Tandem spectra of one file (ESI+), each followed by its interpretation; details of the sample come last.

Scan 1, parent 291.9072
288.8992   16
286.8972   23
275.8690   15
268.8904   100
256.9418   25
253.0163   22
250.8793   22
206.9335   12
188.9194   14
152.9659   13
Likely inorganic or metal-containing ion. Confidence 0.65. Elutes at 674 s.

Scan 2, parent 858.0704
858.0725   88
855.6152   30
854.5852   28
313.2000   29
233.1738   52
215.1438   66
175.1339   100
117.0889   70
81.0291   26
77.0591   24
Fragments with one fitting formula: 77.0591 C3H9O2+. No formula scored well. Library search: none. Elutes at 551 s.

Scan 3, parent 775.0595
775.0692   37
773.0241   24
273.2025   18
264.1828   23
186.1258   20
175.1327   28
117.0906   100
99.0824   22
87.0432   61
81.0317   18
Fragments with one fitting formula: 87.0432 C4H7O2+. No formula scored well. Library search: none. Elutes at 556 s.

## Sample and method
Instrument: maXis
Preparation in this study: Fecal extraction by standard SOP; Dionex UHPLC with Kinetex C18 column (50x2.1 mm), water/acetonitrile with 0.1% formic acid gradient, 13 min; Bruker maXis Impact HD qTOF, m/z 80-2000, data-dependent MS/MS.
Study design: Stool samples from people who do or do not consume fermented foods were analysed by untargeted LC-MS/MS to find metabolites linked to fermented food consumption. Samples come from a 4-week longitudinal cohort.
This injection: run type: pooled QC
Title: Danone fermentation study
